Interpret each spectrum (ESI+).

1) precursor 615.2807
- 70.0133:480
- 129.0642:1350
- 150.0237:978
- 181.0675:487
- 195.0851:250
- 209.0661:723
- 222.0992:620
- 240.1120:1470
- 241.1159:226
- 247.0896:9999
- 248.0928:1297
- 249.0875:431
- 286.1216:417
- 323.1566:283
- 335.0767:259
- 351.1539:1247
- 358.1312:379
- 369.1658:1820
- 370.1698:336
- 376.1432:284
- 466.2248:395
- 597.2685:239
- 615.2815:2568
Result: Ranked ion formulas (unconfirmed): C32H38F3N4O5+ (score 0.09, explains 96%). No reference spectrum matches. tR 2.2 min.

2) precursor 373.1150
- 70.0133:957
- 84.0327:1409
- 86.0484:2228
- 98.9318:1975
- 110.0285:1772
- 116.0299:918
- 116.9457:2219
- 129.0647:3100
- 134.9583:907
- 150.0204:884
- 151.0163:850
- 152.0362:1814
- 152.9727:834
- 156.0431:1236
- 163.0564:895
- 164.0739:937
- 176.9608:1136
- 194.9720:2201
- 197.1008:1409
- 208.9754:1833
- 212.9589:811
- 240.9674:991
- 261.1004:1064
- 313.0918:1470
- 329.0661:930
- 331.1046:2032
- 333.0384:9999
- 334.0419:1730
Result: Mass differences fit C2H2O to 331.1046, C2H4O2 to 313.0918. No confident formula. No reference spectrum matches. tR 2.2 min.

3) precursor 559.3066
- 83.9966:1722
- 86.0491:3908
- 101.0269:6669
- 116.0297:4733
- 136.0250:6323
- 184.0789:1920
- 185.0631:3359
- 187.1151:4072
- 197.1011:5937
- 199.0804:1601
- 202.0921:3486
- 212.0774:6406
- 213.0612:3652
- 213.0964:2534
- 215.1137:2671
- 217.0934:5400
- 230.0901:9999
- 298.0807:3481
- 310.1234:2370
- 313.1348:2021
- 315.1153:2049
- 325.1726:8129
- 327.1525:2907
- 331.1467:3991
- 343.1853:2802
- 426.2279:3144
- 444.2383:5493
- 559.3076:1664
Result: No confident formula. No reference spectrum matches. tR 2.3 min.

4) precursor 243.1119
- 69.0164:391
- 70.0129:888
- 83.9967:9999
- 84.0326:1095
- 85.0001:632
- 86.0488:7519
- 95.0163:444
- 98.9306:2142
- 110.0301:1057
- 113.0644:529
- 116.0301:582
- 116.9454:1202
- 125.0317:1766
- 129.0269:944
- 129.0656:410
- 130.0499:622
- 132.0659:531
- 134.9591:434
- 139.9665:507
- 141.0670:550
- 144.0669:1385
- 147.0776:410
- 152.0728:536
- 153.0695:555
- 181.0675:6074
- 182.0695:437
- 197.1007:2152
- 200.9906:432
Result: No confident formula. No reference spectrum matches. tR 2.4 min.

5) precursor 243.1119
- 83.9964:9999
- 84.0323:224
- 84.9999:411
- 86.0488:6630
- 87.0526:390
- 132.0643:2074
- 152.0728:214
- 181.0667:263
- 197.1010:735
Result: Ranked ion formulas (unconfirmed): C14H15N2O2+ (score 0.26, explains 42%). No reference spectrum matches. tR 2.5 min.

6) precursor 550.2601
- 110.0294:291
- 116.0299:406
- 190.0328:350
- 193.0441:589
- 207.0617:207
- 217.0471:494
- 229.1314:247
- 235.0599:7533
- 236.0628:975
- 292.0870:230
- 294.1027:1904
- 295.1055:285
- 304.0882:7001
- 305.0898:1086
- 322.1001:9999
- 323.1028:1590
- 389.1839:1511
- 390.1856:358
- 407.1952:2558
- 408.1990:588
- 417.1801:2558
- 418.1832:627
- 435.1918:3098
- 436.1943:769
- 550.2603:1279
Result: Ranked ion formulas (unconfirmed): C27H40N3O7S+ (score 0.16, explains 98%). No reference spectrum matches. tR 2.5 min.

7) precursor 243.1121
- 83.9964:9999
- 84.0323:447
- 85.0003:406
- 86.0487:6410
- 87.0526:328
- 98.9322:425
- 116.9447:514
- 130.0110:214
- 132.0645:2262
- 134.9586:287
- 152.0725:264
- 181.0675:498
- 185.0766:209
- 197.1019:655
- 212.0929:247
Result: Ranked ion formulas (unconfirmed): C14H15N2O2+ (score 0.32, explains 42%). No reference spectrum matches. tR 2.5 min.

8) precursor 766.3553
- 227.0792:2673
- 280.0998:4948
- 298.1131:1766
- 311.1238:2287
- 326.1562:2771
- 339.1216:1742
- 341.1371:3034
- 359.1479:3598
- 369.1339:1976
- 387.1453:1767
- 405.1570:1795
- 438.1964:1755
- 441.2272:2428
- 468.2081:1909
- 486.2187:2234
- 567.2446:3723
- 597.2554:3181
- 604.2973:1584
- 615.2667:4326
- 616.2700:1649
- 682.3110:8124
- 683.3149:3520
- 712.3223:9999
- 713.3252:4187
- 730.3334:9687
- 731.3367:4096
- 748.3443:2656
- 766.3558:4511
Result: Mass differences fit H2O to 748.3443, 2 H2O to 730.3334, 3 H2O to 712.3223, C6H10O5 to 604.2973. No confident formula. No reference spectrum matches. tR 2.6 min.

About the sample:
Organism: Photobacterium galatheae
Mass spectrometer: impact HD
Preparation in this study: Culture extracts by C18 SPE, resuspended in 80% methanol with amitriptyline standard; UltiMate 3000 UPLC, Kinetex C18 column (50x2.1 mm), Maxis Q-TOF, ESI positive, 5-100% acetonitrile gradient.
Setting: growth temperature 28 C
Medium: DSMZ medium 535
Strain: DSM 100496
Extract: methanol
Dataset: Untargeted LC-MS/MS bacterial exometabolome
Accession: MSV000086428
